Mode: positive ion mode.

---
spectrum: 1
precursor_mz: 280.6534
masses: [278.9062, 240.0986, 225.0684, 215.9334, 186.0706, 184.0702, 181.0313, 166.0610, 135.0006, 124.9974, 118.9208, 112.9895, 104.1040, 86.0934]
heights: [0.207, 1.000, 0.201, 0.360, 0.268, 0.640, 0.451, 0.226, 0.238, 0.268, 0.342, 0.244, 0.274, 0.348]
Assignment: Reads as inorganic or metal-containing ion. This scan alone may not settle the call. (p = 0.53). RT 8.5 min.

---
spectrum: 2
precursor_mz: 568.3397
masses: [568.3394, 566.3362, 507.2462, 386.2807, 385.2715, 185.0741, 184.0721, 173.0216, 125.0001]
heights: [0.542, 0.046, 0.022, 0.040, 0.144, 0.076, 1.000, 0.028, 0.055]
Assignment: Ion C30H51NO7P+, likely [M+H]+ of C30H50NO7P; structure open. Class: Glycerophospholipids. (p = 0.85). RT 8.1 min.
Peak assignments: m/z 568.3394 C30H51NO7P+ precursor; m/z 385.2715 C25H37O3+ (C5H14NO4P lost); m/z 184.0721 C5H15NO4P+

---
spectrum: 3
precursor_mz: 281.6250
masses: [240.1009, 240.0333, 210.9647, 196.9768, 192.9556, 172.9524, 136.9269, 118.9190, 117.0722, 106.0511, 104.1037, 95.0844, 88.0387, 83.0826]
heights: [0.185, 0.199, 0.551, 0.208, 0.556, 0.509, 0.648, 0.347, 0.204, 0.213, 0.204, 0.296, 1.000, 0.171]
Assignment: Not annotated. RT 8.7 min.

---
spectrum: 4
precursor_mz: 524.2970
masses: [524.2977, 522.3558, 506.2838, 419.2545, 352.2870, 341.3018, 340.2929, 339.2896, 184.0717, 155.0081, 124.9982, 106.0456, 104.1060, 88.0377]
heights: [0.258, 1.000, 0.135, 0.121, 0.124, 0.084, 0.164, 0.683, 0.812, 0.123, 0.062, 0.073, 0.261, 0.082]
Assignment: Tentative composition C24H47NO9P+. This ion alone may not settle the call. RT 8.8 min.

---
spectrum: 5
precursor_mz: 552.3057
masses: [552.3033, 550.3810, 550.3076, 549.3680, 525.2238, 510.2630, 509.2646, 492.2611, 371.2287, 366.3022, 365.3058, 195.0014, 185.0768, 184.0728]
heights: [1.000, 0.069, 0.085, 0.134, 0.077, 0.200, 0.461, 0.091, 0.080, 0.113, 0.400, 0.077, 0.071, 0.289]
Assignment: Tentative composition C27H48NNaO7P+. RT 8.8 min.

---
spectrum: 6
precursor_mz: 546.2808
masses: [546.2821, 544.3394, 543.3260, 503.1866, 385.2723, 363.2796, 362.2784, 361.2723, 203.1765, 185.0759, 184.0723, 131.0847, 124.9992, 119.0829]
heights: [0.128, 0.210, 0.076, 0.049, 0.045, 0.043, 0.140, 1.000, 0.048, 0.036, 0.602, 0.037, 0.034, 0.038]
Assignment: Probably LPS 20:4, C26H44NO9P, as [M+H]+. (p = 0.85). RT 8.1 min.
Peak assignments: m/z 546.2821 C26H45NO9P+ precursor; m/z 385.2723 C25H37O3+ (CH8NO6P lost); m/z 361.2723 C23H37O3+ (C3H8NO6P lost); m/z 184.0723 C5H15NO4P+

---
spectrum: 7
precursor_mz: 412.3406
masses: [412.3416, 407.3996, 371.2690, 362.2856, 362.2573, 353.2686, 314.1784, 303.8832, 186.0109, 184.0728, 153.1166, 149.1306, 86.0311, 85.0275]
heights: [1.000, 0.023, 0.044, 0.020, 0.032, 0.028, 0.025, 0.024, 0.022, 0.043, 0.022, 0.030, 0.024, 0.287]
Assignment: Tentative composition C24H46NO4+. Class: Fatty Acyls. (p = 0.53). RT 8.6 min.
Peak assignments: m/z 412.3416 C24H46NO4+ precursor; m/z 353.2686 C21H37O4+ (C3H9N lost); m/z 184.0728 C9H12O4+•; m/z 149.1306 C11H17+; m/z 85.0275 C4H5O2+

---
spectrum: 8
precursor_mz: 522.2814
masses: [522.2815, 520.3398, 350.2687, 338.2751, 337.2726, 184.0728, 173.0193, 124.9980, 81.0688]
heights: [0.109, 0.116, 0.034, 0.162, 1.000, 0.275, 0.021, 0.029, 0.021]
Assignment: Tentatively the lipid LPS 18:2 (C24H44NO9P, [M+H]+). (p = 0.57). RT 8.0 min.
Peak assignments: m/z 522.2815 C24H45NO9P+ precursor; m/z 337.2726 C21H37O3+ (C3H8NO6P lost); m/z 184.0728 C5H15NO4P+

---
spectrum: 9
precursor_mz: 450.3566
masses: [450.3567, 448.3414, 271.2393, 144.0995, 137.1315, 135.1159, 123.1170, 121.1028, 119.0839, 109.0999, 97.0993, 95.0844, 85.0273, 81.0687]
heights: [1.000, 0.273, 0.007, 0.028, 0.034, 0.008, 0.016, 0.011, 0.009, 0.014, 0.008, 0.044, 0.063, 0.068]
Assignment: Tentative composition C27H48NO4+. RT 8.6 min.

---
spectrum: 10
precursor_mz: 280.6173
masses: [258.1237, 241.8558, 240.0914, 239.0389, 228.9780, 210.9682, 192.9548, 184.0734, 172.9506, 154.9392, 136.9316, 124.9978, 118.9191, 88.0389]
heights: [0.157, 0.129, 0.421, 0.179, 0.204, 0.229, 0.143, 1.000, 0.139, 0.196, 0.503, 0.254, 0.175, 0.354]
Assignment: Unknown. RT 8.0 min.

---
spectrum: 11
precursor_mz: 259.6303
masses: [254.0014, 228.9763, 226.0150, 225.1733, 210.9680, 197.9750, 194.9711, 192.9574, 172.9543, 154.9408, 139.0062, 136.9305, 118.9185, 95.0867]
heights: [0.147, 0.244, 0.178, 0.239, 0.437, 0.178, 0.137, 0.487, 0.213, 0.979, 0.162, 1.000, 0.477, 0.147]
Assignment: Reads as inorganic or metal-containing ion. (p = 0.65). RT 8.6 min.

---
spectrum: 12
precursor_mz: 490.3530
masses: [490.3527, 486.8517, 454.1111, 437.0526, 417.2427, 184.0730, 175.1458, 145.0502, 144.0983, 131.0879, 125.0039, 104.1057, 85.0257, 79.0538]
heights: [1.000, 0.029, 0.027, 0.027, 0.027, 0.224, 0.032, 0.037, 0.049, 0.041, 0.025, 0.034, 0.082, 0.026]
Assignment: Low-mass fragments fit 104.1057 C5H14NO+, 79.0538 C6H7+. Often a marker: 104.1057 (choline); isomers are possible. RT 8.0 min.

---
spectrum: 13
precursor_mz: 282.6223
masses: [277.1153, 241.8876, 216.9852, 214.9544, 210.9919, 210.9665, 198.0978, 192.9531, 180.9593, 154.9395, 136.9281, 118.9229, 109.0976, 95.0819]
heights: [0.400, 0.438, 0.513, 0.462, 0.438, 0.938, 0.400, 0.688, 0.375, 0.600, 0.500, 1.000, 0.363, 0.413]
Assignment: Reads as inorganic or metal-containing ion. This scan alone may not settle the call. (p = 0.78). RT 8.1 min.

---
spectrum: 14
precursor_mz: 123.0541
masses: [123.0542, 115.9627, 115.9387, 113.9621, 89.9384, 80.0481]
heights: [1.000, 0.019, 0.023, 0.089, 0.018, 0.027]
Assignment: Ion C6H7N2O+, likely [M+H]+ of C6H6N2O; structure open. RT 8.7 min.

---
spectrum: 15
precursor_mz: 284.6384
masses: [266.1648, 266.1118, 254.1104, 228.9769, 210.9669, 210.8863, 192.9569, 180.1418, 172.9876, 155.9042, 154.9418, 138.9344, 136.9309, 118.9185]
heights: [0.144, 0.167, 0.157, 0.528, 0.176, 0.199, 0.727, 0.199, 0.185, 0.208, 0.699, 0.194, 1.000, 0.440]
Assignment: Reads as inorganic or metal-containing ion. This scan alone may not settle the call. (p = 0.78). RT 8.7 min.

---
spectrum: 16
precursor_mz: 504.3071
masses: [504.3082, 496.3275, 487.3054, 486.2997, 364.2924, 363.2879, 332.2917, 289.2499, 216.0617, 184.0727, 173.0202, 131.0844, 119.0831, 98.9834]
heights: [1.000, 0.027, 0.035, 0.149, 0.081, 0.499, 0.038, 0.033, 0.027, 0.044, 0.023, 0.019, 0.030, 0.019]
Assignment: Tentative composition C25H47NO7P+. (p = 0.74). RT 8.4 min.
Peak assignments: m/z 504.3082 C25H47NO7P+ precursor; m/z 363.2879 C23H39O3+ (C2H8NO4P lost); m/z 332.2917 C22H38NO+ (C3H9O6P lost); m/z 289.2499 C20H33O+; m/z 216.0617 C5H15NO6P+; m/z 184.0727 C5H15NO4P+; m/z 173.0202 C3H10O6P+

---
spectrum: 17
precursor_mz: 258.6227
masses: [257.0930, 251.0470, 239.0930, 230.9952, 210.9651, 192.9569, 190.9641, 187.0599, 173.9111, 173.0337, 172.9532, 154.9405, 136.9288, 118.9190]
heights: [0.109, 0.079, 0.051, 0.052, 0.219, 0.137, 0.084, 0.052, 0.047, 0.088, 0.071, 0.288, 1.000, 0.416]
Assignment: Reads as inorganic or metal-containing ion. (p = 0.80). RT 8.1 min.

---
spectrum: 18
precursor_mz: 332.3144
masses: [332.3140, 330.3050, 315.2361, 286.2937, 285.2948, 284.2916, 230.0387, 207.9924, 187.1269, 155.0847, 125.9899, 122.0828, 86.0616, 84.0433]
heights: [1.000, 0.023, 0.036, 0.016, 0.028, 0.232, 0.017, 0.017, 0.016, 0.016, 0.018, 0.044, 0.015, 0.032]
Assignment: Tentative composition C19H42NO3+. This scan alone may not settle the call. (p = 0.81). RT 8.0 min.
Peak assignments: m/z 332.3140 C19H42NO3+ precursor; m/z 284.2916 C18H38NO+ (CH4O2 lost); m/z 84.0433 C4H6NO+

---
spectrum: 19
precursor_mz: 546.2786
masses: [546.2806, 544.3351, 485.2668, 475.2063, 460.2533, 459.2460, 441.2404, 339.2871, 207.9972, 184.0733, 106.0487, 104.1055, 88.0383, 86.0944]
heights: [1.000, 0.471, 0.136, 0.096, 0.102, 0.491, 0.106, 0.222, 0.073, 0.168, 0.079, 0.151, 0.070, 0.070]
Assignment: Tentatively the lipid LPS 18:1 (C24H46NO9P, [M+Na]+). This scan alone may not settle the call. (p = 0.54). RT 8.7 min.
Peak assignments: m/z 546.2806 C24H46NNaO9P+ precursor; m/z 339.2871 C21H39O3+; m/z 207.9972 C3H8NNaO6P+; m/z 106.0487 C3H8NO3+; m/z 104.1055 C5H14NO+; m/z 88.0383 C3H6NO2+

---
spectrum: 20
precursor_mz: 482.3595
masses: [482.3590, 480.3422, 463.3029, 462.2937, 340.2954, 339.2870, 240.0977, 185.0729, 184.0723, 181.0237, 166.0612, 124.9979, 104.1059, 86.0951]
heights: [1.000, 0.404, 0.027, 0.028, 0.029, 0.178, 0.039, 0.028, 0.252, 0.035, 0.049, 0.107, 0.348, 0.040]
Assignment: Ion formula C24H53NO6P+; adduct and structure open. Class: Glycerophospholipids. (p = 1.00). RT 8.6 min.
Peak assignments: m/z 482.3590 C24H53NO6P+ precursor; m/z 339.2870 C21H39O3+ (C3H14NO3P lost); m/z 240.0977 C8H19NO5P+; m/z 184.0723 C5H15NO4P+; m/z 166.0612 C5H13NO3P+; m/z 104.1059 C5H14NO+; m/z 86.0951 C5H12N+

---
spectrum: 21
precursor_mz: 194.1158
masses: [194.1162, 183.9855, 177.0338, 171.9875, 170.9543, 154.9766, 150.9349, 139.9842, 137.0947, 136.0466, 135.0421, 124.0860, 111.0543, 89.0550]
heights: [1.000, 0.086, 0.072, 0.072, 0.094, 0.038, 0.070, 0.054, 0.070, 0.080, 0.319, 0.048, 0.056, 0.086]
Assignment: Tentative composition C11H16NO2+. This scan alone may not settle the call. RT 8.8 min.

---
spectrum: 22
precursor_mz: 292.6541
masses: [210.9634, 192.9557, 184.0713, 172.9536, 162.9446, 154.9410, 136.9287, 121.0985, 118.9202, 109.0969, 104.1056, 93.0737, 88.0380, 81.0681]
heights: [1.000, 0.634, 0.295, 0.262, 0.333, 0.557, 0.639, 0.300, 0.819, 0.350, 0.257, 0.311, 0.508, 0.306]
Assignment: Low-mass fragments fit 88.0380 C3H6NO2+. RT 8.5 min.

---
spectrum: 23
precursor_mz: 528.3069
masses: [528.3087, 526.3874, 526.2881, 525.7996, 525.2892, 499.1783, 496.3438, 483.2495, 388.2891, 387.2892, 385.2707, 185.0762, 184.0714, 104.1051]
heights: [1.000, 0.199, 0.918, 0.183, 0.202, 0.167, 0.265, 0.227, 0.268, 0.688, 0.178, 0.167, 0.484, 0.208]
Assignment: Tentative composition C27H47NO7P+. RT 8.4 min.

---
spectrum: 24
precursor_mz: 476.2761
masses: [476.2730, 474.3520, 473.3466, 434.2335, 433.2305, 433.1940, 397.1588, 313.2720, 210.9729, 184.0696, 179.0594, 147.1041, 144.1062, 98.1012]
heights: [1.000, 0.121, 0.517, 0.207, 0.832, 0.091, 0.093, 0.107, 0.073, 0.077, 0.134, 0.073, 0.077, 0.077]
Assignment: Tentatively the lipid LPE 16:0 (C21H44NO7P, [M+Na]+). This scan alone may not settle the call. (p = 0.69). RT 8.4 min.
Peak assignments: m/z 476.2730 C21H44NNaO7P+ precursor; m/z 433.2305 C19H39NaO7P+ (C2H5N lost); m/z 313.2720 C19H37O3+ (C2H7NNaO4P lost)

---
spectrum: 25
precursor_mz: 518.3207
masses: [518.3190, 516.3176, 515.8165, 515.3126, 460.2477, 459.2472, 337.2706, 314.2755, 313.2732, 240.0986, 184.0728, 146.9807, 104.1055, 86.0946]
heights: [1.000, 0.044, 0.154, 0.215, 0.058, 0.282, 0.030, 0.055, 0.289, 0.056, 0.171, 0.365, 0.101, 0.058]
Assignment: Probably LPC 16:0, C24H50NO7P, as [M+Na]+. (p = 0.85). RT 8.3 min.
Peak assignments: m/z 518.3190 C24H50NNaO7P+ precursor; m/z 459.2472 C21H41NaO7P+ (C3H9N lost); m/z 313.2732 C19H37O3+; m/z 146.9807 C2H5NaO4P+; m/z 104.1055 C5H14NO+

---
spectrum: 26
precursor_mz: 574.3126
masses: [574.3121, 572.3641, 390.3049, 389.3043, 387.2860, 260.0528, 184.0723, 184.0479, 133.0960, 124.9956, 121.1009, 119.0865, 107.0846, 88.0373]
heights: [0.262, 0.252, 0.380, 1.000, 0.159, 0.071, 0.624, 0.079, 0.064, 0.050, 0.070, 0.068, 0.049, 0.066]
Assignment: Ion C28H49NO9P+, likely [M+H]+ of C28H48NO9P; structure open. Class: Glycerophospholipids. (p = 0.88). RT 8.7 min.
Peak assignments: m/z 574.3121 C28H49NO9P+ precursor; m/z 389.3043 C25H41O3+ (C3H8NO6P lost); m/z 387.2860 C25H39O3+ (C3H10NO6P lost); m/z 184.0723 C5H15NO4P+; m/z 121.1009 C9H13+; m/z 107.0846 C8H11+

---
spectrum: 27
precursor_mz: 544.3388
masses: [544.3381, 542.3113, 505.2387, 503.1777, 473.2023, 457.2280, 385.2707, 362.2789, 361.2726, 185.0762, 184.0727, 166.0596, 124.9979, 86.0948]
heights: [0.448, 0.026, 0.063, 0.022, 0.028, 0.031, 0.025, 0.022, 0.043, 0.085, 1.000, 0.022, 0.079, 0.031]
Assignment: Ion C28H51NO7P+, likely [M+H]+ of C28H50NO7P; structure open. Class: Glycerophospholipids. This scan alone may not settle the call. (p = 0.78). RT 8.1 min.
Peak assignments: m/z 544.3381 C28H51NO7P+ precursor; m/z 361.2726 C23H37O3+ (C5H14NO4P lost); m/z 184.0727 C5H15NO4P+

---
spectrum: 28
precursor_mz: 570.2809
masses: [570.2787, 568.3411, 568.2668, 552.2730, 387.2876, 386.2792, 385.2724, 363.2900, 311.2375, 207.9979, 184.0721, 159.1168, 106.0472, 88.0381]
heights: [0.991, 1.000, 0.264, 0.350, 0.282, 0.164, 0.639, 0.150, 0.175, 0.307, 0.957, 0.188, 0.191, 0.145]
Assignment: Ion formula C28H45NO9P+; adduct and structure open. Class: Glycerophospholipids. (p = 0.96). RT 8.3 min.
Peak assignments: m/z 570.2787 C28H45NO9P+ precursor; m/z 387.2876 C25H39O3+ (C3H6NO6P lost); m/z 386.2792 C21H41NO3P+ (C7H4O6 lost); m/z 385.2724 C25H37O3+ (C3H8NO6P lost); m/z 363.2900 C26H37N+•; m/z 184.0721 C5H15NO4P+; m/z 159.1168 C12H15+; m/z 88.0381 C3H6NO2+

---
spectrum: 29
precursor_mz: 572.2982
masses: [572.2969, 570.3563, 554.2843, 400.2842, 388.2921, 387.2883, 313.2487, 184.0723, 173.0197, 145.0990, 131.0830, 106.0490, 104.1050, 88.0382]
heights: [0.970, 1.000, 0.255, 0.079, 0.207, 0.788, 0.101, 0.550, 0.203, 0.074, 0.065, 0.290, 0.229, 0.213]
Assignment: Ion formula C28H47NO9P+; adduct and structure open. Class: Glycerophospholipids. (p = 0.95). RT 8.4 min.
Peak assignments: m/z 572.2969 C28H47NO9P+ precursor; m/z 554.2843 C28H45NO8P+ (H2O lost); m/z 400.2842 C25H38NO3+ (C3H9O6P lost); m/z 387.2883 C25H39O3+ (C3H8NO6P lost); m/z 313.2487 C22H33O+; m/z 184.0723 C5H15NO4P+; m/z 173.0197 C3H10O6P+; m/z 106.0490 C3H8NO3+; m/z 88.0382 C3H6NO2+

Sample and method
Sample origin: Mus musculus
MS platform: maXis
Title: CalTech murine model autism study
MassIVE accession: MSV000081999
